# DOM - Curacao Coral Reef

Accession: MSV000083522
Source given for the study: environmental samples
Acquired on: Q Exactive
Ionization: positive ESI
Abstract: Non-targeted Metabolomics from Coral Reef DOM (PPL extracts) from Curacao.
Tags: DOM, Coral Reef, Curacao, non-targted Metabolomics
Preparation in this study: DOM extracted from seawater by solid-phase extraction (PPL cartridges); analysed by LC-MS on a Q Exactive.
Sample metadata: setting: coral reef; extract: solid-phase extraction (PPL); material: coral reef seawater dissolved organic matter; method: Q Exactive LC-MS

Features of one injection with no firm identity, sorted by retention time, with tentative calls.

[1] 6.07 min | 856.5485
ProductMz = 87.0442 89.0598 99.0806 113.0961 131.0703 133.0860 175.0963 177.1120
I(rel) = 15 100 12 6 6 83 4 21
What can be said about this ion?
Peaks explained: 133.0860 C6H13O3+, 89.0598 C4H9O2+. Ion formula probably C38H82NO19+. Class: Organooxygen compounds. Estimated probability 0.66.
Ranked candidates for C38H78O19 [M+NH4]+: CCC(CO)(COCCOCCOCCOCCOCCOCCOCCOCCO)COCCOCCOCCOCCOCCOCCOCCOCCO (in silico), p=0.08 | OCCOCCOCCOCCOCCOCCOCCOCCOCCCCOCCOCCOCCOCCOCCOCCOCCOCCOCCO, p=0.04 | something else, p=0.88

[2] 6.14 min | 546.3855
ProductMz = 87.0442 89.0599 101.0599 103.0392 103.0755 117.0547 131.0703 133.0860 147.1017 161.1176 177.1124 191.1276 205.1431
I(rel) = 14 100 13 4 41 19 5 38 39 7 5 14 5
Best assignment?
Assigned ions: 147.1017 C7H15O3+, 133.0860 C6H13O3+, 103.0755 C5H11O2+, 89.0599 C4H9O2+. Ion formula probably C25H56NO11+. Estimated probability 0.61.
Ranked candidates for C25H52O11 [M+NH4]+: CCCCOCCOCCOCCOCCOCCOCCOCCOCCOCCOCCOC, p=0.24 | something else, p=0.76

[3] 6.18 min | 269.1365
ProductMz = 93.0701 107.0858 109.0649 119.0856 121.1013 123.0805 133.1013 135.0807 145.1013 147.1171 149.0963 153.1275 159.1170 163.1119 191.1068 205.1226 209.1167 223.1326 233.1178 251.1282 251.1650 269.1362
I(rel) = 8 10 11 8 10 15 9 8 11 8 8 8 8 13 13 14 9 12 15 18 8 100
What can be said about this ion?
Likely formula C12H22O5 ([M+Na]+, ion C12H22NaO5+). Another ion of the same compound would help confirm this. Estimated probability 0.76.

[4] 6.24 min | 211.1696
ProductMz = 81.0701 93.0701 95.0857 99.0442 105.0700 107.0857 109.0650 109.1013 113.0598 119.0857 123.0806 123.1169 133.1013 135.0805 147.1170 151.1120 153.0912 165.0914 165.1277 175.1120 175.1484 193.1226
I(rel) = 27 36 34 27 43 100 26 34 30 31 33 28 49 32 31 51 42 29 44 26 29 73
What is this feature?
Precursor loses 2 H2O to 175.1484, C2H6O to 165.1277. Main product ions: 151.1120 C10H15O+, 133.1013 C10H13+, 107.0857 C8H11+. Likely formula C13H22O2 ([M+H]+, ion C13H23O2+). Estimated probability 0.85.

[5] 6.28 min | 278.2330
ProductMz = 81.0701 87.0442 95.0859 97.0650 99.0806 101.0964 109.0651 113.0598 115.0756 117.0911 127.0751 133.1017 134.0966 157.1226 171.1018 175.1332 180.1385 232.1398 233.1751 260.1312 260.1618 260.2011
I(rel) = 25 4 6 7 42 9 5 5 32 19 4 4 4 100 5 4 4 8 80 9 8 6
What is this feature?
Precursor loses C2H7N to 233.1751. Likely formula C14H28O4 ([M+NH4]+, ion C14H32NO4+). A better scan would help confirm this. Estimated probability 0.70.

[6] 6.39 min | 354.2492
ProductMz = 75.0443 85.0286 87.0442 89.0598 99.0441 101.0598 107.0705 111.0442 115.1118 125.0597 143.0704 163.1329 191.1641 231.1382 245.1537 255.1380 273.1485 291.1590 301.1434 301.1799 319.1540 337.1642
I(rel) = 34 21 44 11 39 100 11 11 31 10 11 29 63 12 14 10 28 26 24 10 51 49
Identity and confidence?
Likely formula C16H32O7 ([M+NH4]+, ion C16H36NO7+). Estimated probability 0.87.

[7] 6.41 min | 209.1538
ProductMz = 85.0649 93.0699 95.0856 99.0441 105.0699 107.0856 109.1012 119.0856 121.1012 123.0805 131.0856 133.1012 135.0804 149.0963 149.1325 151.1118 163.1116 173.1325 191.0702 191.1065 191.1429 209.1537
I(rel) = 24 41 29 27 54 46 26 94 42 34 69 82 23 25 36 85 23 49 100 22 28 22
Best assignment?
Precursor loses H2O to 191.1429, 2 H2O to 173.1325, C2H6O to 163.1116, C2H4O2 to 149.1325. Peaks explained: 173.1325 C13H17+, 151.1118 C10H15O+, 133.1012 C10H13+, 131.0856 C10H11+, 119.0856 C9H11+, 105.0699 C8H9+. Ion formula C13H21O2+; adduct and structure open. Estimated probability 1.00.

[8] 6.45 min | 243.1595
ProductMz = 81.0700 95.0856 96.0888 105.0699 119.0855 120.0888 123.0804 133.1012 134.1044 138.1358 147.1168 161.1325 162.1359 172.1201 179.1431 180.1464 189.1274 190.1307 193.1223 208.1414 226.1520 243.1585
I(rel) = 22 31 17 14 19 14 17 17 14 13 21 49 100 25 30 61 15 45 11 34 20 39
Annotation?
Precursor loses 3 H2O to 189.1274, CH2O2 + H2O to 179.1431. Main product ions: 179.1431 C12H19O+, 161.1325 C12H17+, 95.0856 C7H11+. Ion formula C13H23O4+; adduct and structure open.

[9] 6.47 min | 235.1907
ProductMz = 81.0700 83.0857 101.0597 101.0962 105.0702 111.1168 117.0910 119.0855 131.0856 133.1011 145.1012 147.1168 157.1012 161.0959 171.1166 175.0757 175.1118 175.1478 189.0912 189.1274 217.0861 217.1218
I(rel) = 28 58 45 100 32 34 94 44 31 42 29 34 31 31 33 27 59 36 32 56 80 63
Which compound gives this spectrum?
Fragments: 133.1011 C10H13+, 119.0855 C9H11+, 117.0910 C6H13O2+, 101.0962 C6H13O+, 101.0597 C5H9O2+, 83.0857 C6H11+. Likely formula C12H26O4 ([M+H]+, ion C12H27O4+).

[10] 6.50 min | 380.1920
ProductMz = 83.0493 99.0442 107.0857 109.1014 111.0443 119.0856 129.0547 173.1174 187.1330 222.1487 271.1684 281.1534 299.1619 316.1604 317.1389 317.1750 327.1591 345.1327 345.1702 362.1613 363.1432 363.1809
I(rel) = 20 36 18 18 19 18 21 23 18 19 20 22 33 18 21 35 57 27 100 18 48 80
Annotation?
By mass alone: 173.1174 C9H17O3+, 129.0547 C6H9O3+, 111.0443 C6H7O2+, 99.0442 C5H7O2+, 83.0493 C5H7O+. No formula scored well. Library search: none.

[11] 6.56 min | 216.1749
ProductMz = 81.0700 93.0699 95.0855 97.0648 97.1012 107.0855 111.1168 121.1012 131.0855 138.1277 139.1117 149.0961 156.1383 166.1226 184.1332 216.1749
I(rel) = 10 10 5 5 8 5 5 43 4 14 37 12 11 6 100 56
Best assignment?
Precursor loses C6H6 to 138.1277. By mass alone: 138.1277 C9H16N+, 121.1012 C9H13+, 97.1012 C7H13+, 93.0699 C7H9+, 81.0700 C6H9+. No formula scored well. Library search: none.

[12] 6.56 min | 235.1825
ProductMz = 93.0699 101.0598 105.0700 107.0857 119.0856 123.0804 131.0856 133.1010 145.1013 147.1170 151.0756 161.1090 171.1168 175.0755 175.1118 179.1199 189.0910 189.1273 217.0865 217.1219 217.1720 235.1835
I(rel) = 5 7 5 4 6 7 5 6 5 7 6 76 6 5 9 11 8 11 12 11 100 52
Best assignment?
Precursor loses H2O to 217.1720, C4H8 to 179.1199. Likely formula C12H27O2P ([M+H]+, ion C12H28O2P+). Estimated probability 0.79.

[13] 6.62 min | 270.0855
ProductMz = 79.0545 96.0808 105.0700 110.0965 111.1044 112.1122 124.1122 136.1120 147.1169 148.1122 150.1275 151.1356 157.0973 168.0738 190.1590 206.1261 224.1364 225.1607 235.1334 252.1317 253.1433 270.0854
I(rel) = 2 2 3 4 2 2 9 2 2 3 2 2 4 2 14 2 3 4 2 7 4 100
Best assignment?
Fragments: 190.1590 C13H20N+, 148.1122 C10H14N+, 124.1122 C8H14N+, 110.0965 C7H12N+, 105.0700 C8H9+, 79.0545 C6H7+. Ion formula probably C13H21BrN+. Estimated probability 0.63.
Ranked candidates for C13H20BrN [M+H]+: CC=CC1=C(CCCBr)N=C(C)C1(C)C, p=0.10 | CCC(Br)=CC12CCCN1CC(C)=C2C, p=0.03 | something else, p=0.87

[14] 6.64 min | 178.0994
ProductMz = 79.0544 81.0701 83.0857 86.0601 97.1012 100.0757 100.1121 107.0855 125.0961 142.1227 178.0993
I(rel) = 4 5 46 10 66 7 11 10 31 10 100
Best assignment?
Precursor loses HCl to 142.1227. Main product ions: 142.1227 C8H16NO+, 100.1121 C6H14N+, 100.0757 C5H10NO+, 97.1012 C7H13+, 86.0601 C4H8NO+, 83.0857 C6H11+. [M+H]+ of C8H16ClNO; best candidate, uncertain: 8-chlorooctanamide, NC(=O)CCCCCCCCl. Class: Fatty Acyls. Estimated probability 0.64.
Ranked candidates for C8H16ClNO [M+H]+: 8-chlorooctanamide, NC(=O)CCCCCCCCl, p=0.64 | something else, p=0.36

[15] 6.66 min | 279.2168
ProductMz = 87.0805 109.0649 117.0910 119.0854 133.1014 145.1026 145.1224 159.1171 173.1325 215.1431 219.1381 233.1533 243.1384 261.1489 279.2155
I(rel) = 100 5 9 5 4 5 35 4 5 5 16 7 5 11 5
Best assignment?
Assigned ions: 145.1224 C8H17O2+, 87.0805 C5H11O+. [M+H]+ of C14H30O5; a weak lead is CCOCC(C)OCC(C)OCC(C)OCC(C)O or something close to it. Class: Organooxygen compounds. Estimated probability 0.50.
Ranked candidates for C14H30O5 [M+H]+: CCOCC(C)OCC(C)OCC(C)OCC(C)O, p=0.37 | 2-[2-[2-(2-ethoxypropoxy)propoxy]propoxy]propan-1-ol, CCOC(C)COC(C)COC(C)COC(C)CO, p=0.11 | something else, p=0.52

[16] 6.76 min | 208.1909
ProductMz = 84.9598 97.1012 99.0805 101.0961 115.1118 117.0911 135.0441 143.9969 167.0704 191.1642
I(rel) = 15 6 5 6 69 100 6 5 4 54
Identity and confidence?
Precursor loses NH3 to 191.1642. Fragments: 191.1642 C10H23O3+, 115.1118 C7H15O+. Likely formula C10H22O3 ([M+NH4]+, ion C10H26NO3+). Class: Organooxygen compounds. Estimated probability 0.91.
Ranked candidates for C10H22O3 [M+NH4]+: 1-(1-butoxypropan-2-yloxy)propan-2-ol, CCCCOCC(C)OCC(C)O, p=0.09 | 3-(3-butoxypropoxy)propan-1-ol, CCCCOCCCOCCCO (in silico), p=0.03 | something else, p=0.88

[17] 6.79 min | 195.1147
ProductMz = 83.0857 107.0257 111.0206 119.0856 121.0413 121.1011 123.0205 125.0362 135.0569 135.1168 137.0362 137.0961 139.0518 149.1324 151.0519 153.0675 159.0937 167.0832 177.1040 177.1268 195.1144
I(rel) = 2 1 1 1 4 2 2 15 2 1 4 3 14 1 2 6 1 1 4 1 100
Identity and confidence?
Precursor loses H2O to 177.1040, C3H6 to 153.0675, C4H8 to 139.0518. Fragment formulas: 153.0675 C5H14O3P+, 139.0518 C4H12O3P+, 137.0362 C4H10O3P+, 125.0362 C3H10O3P+. [M+H]+ of C8H19O3P; a weak lead is Octylphosphonic acid, CCCCCCCCP(=O)(O)O or something close to it. Class: Organic phosphonic acids and derivatives. Estimated probability 0.63.
Ranked candidates for C8H19O3P [M+H]+: Octylphosphonic acid, CCCCCCCCP(=O)(O)O, p=0.43 | something else, p=0.57

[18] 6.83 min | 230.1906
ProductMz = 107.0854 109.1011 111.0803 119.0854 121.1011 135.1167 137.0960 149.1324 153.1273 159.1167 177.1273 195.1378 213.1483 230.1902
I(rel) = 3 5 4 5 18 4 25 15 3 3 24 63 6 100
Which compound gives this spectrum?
By mass alone: 149.1324 C11H17+, 135.1167 C10H15+, 121.1011 C9H13+, 119.0854 C9H11+, 109.1011 C8H13+. No formula scored well. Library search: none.

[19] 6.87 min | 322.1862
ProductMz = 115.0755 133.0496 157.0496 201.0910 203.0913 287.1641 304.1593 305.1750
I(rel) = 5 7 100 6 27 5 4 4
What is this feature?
Likely formula C14H24O7 ([M+NH4]+, ion C14H28NO7+). Estimated probability 0.90.

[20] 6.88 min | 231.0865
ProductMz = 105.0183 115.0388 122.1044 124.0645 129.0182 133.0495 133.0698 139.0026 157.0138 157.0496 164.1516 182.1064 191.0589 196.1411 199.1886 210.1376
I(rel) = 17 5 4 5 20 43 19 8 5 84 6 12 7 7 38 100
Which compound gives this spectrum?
Ion formula C10H15O6+; adduct and structure open. A better scan would help confirm this.

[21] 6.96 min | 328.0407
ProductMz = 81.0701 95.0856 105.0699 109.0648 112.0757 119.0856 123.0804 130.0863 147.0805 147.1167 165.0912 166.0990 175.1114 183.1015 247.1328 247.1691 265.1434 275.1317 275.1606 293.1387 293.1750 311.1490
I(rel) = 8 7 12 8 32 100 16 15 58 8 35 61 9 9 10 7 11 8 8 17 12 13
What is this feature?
By mass alone: 123.0804 C8H11O+, 119.0856 C9H11+, 112.0757 C6H10NO+, 105.0699 C8H9+, 81.0701 C6H9+. Candidate ion formulas, none certain: C14H15ClNO4S+ (score 0.38, explains 73%). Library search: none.

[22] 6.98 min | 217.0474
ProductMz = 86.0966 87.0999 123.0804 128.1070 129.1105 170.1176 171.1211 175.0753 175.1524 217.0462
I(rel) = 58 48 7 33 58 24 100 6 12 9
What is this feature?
No formula scored well. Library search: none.
